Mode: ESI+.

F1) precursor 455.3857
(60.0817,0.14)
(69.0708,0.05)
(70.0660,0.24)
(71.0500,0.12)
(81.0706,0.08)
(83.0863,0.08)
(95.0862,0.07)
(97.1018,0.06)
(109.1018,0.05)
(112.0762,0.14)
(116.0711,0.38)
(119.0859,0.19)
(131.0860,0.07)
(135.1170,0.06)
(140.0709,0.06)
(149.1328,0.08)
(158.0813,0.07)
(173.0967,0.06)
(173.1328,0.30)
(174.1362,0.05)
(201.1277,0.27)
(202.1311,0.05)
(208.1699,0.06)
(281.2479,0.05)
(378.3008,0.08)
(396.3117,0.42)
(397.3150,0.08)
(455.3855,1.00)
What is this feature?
By mass alone: 173.1328 C13H17+, 131.0860 C10H11+, 119.0859 C9H11+, 116.0711 C5H10NO2+, 112.0762 C6H10NO+, 109.1018 C8H13+, 97.1018 C7H13+, 95.0862 C7H11+, 83.0863 C6H11+, 81.0706 C6H9+, 71.0500 C4H7O+, 70.0660 C4H8N+, 69.0708 C5H9+, 60.0817 C3H10N+. Often a marker: 70.0660 (proline immonium); isomers are possible. Retention time: 35.2 min.

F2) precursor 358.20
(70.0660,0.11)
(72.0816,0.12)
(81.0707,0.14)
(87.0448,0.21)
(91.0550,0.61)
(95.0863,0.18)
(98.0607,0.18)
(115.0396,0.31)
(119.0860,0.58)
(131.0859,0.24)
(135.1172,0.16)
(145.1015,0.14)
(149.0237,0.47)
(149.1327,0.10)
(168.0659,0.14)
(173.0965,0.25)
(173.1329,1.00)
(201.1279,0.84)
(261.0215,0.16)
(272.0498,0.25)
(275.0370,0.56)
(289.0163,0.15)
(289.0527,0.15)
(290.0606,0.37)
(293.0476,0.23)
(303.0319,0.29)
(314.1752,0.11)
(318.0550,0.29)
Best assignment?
By mass alone: 173.1329 C13H17+, 145.1015 C11H13+, 131.0859 C10H11+, 119.0860 C9H11+, 115.0396 C5H7O3+, 98.0607 C5H8NO+, 95.0863 C7H11+, 91.0550 C7H7+, 87.0448 C4H7O2+, 81.0707 C6H9+, 72.0816 C4H10N+, 70.0660 C4H8N+. Often a marker: 91.0550 (benzyl or tropylium); isomers are possible. Retention time: 35.1 min.

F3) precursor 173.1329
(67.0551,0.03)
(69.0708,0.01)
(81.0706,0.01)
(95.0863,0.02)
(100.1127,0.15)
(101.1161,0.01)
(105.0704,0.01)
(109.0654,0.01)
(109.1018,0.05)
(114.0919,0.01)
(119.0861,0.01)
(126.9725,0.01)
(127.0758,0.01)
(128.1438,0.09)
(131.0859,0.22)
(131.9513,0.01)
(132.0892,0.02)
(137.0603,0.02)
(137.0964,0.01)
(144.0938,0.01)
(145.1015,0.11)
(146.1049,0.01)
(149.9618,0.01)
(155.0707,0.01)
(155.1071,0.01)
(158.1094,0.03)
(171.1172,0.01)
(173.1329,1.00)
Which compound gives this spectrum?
By mass alone: 145.1015 C11H13+, 131.0859 C10H11+, 119.0861 C9H11+, 95.0863 C7H11+, 67.0551 C5H7+. Retention time: 35.1 min.

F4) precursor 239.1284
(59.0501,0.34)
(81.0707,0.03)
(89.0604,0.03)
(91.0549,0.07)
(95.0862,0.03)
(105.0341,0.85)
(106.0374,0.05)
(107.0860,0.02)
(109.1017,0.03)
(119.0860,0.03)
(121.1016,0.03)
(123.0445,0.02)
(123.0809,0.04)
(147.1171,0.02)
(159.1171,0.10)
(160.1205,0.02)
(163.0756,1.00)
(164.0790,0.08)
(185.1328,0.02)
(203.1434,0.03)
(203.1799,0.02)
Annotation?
By mass alone: 159.1171 C12H15+, 91.0549 C7H7+, 59.0501 C3H7O+. Retention time: 35.1 min.

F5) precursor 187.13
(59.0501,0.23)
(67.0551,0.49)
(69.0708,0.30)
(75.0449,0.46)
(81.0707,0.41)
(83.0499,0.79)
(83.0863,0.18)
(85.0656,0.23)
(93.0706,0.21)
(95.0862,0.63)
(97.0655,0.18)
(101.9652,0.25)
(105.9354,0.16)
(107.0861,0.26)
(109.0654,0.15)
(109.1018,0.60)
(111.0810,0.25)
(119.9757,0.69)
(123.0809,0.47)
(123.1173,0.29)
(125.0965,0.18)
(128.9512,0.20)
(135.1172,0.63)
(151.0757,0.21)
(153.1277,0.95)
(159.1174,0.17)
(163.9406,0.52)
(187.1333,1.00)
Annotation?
No annotation. Retention time: 35.1 min.

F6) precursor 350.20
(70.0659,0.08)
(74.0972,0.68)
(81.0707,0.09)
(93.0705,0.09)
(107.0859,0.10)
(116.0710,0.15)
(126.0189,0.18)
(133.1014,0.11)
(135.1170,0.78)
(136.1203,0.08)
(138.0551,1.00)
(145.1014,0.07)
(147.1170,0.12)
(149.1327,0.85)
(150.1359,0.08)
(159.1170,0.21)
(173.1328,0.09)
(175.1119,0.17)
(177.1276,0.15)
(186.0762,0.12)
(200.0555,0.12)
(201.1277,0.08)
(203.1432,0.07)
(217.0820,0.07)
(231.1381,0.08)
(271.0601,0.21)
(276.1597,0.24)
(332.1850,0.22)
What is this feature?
By mass alone: 173.1328 C13H17+, 159.1170 C12H15+, 147.1170 C11H15+, 145.1014 C11H13+, 133.1014 C10H13+, 126.0189 C5H4NO3+, 116.0710 C5H10NO2+, 107.0859 C8H11+, 93.0705 C7H9+, 81.0707 C6H9+, 74.0972 C4H12N+, 70.0659 C4H8N+. Retention time: 35.3 min.

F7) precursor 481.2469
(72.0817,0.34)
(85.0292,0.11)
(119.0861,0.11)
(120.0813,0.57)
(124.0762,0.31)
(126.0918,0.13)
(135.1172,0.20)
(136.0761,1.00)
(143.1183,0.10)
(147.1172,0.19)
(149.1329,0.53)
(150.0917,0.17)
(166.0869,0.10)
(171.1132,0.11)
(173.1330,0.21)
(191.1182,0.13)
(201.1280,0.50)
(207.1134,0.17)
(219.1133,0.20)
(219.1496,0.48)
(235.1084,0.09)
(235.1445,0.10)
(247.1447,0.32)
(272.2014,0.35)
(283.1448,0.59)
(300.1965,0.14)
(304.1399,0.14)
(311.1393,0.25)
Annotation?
By mass alone: 173.1330 C13H17+, 147.1172 C11H15+, 143.1183 C7H15N2O+, 136.0761 C8H10NO+, 126.0918 C7H12NO+, 124.0762 C7H10NO+, 120.0813 C8H10N+, 119.0861 C9H11+, 85.0292 C4H5O2+, 72.0817 C4H10N+. Often a marker: 136.0761 (tyrosine immonium), 120.0813 (phenylalanine immonium); isomers are possible. Retention time: 35.1 min.

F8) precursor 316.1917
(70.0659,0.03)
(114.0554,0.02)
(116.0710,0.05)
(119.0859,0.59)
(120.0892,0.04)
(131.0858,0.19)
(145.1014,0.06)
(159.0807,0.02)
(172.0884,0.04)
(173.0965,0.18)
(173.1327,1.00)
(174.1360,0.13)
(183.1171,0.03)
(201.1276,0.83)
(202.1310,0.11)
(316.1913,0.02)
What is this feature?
By mass alone: 173.1327 C13H17+, 145.1014 C11H13+, 131.0858 C10H11+, 119.0859 C9H11+. Retention time: 35.3 min.

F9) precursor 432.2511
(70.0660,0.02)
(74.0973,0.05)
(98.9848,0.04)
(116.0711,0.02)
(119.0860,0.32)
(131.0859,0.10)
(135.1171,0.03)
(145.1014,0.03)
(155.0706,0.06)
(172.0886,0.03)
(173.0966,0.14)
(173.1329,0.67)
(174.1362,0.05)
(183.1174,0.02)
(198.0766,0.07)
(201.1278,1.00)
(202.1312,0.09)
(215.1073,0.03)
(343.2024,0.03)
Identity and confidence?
By mass alone: 173.1329 C13H17+, 131.0859 C10H11+, 119.0860 C9H11+. Retention time: 35.2 min.

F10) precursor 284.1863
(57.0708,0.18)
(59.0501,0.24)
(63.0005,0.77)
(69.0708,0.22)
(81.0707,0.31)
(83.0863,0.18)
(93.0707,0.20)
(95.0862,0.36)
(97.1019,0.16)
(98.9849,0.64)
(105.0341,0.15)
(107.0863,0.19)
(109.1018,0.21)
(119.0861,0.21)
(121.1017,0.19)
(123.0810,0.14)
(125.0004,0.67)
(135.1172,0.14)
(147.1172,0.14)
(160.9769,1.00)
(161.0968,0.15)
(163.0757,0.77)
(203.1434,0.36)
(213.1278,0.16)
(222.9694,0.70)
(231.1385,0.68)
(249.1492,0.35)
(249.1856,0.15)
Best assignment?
By mass alone: 147.1172 C11H15+, 123.0810 C8H11O+, 121.1017 C9H13+, 119.0861 C9H11+, 109.1018 C8H13+, 107.0863 C8H11+, 97.1019 C7H13+, 95.0862 C7H11+, 93.0707 C7H9+, 83.0863 C6H11+, 81.0707 C6H9+, 69.0708 C5H9+, 59.0501 C3H7O+, 57.0708 C4H9+. Retention time: 35.1 min.

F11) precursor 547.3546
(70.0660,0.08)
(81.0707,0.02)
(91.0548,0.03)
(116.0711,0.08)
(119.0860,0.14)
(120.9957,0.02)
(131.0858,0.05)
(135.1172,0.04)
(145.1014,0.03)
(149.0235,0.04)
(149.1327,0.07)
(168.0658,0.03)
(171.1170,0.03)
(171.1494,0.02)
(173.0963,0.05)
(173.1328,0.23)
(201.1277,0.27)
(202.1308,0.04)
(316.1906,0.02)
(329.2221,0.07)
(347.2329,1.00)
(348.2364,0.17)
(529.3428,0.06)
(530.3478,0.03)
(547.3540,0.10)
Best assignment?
By mass alone: 173.1328 C13H17+, 119.0860 C9H11+, 116.0711 C5H10NO2+, 70.0660 C4H8N+. Retention time: 35.3 min.

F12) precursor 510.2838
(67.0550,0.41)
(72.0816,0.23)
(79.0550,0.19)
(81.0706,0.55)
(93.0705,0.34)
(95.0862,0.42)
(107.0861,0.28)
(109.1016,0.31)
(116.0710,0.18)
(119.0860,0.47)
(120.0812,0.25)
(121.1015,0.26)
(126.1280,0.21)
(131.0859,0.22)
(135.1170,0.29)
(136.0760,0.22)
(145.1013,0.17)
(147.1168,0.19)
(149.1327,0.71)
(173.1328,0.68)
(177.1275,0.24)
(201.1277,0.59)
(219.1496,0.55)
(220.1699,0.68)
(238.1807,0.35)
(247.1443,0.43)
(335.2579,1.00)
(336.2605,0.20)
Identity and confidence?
By mass alone: 173.1328 C13H17+, 147.1168 C11H15+, 145.1013 C11H13+, 131.0859 C10H11+, 126.1280 C8H16N+, 121.1015 C9H13+, 120.0812 C8H10N+, 119.0860 C9H11+, 116.0710 C5H10NO2+, 109.1016 C8H13+, 107.0861 C8H11+, 95.0862 C7H11+, 93.0705 C7H9+, 81.0706 C6H9+, 79.0550 C6H7+, 72.0816 C4H10N+, 67.0550 C5H7+. Often a marker: 120.0812 (phenylalanine immonium); isomers are possible. Retention time: 35.2 min.

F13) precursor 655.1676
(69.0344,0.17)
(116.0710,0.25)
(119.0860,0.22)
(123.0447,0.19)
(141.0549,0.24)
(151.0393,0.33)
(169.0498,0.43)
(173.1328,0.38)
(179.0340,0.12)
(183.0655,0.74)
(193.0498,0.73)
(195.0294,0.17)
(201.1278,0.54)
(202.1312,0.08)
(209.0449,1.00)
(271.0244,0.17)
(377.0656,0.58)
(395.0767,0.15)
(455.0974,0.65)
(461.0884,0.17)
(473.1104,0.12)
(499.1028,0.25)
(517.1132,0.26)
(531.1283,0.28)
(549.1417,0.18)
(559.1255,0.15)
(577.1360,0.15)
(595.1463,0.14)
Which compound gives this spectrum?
By mass alone: 173.1328 C13H17+, 123.0447 C7H7O2+, 119.0860 C9H11+, 116.0710 C5H10NO2+, 69.0344 C4H5O+. Retention time: 35.1 min.

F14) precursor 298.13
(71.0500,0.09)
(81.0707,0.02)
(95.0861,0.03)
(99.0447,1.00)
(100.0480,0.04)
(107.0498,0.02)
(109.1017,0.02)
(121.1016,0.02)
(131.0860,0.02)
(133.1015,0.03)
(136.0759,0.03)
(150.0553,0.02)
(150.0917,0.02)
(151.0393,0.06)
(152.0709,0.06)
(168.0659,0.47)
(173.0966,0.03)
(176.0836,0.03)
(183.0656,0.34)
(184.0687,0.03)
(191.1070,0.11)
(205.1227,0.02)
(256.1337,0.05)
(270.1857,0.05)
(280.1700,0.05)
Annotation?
Likely calcium adduct ion: CaC11H25NO4Na+. Confidence 0.51. Retention time: 35.3 min.

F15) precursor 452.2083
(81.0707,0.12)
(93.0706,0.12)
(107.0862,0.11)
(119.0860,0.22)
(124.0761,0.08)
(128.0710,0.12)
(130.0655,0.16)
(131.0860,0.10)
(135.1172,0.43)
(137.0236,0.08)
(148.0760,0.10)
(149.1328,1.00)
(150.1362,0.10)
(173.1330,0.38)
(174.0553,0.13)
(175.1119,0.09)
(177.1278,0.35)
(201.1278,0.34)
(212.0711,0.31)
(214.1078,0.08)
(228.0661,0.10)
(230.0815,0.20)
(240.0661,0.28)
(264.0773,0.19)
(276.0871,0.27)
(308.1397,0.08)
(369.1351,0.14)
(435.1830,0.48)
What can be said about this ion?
By mass alone: 173.1330 C13H17+, 131.0860 C10H11+, 130.0655 C9H8N+, 128.0710 C6H10NO2+, 124.0761 C7H10NO+, 119.0860 C9H11+, 107.0862 C8H11+, 93.0706 C7H9+, 81.0707 C6H9+. Often a marker: 130.0655 (indole methylene); isomers are possible. Retention time: 35.2 min.

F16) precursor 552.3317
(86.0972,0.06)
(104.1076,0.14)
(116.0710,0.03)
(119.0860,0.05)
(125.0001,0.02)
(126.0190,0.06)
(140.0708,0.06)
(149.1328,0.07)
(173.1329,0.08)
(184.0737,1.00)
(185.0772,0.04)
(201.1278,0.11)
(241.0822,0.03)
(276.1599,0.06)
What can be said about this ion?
By mass alone: 173.1329 C13H17+, 126.0190 C5H4NO3+, 104.1076 C5H14NO+, 86.0972 C5H12N+. Retention time: 35.1 min.

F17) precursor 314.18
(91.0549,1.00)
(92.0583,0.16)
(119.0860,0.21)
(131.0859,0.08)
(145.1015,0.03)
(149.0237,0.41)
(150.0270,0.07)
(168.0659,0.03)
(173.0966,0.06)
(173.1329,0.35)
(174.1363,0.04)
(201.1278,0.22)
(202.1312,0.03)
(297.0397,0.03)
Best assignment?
By mass alone: 119.0860 C9H11+, 91.0549 C7H7+. Often a marker: 91.0549 (benzyl or tropylium); isomers are possible. Retention time: 35.3 min.

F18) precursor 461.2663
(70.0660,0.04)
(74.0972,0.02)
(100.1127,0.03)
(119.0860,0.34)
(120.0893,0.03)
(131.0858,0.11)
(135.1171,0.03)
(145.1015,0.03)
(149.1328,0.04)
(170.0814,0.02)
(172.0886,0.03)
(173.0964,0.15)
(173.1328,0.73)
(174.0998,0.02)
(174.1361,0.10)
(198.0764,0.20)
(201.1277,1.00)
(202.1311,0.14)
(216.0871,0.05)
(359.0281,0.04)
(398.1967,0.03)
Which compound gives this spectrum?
By mass alone: 173.1328 C13H17+, 131.0858 C10H11+, 119.0860 C9H11+. Retention time: 35.0 min.

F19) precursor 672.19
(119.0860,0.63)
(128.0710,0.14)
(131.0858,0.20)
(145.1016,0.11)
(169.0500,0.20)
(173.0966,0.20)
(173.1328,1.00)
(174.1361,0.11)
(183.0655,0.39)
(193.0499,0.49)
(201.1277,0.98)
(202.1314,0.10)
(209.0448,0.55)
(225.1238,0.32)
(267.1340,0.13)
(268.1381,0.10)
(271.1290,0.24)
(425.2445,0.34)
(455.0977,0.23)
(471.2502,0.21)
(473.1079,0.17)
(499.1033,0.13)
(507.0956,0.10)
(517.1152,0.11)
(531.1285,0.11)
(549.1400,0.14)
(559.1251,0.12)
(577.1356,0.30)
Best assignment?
By mass alone: 173.1328 C13H17+, 145.1016 C11H13+, 131.0858 C10H11+, 128.0710 C6H10NO2+, 119.0860 C9H11+. Retention time: 35.3 min.

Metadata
Sample origin: Aspergillus aculeatus
Mass spectrometer: Q Exactive
Project: FAC-MS A terreus
Tags: FAC-MS
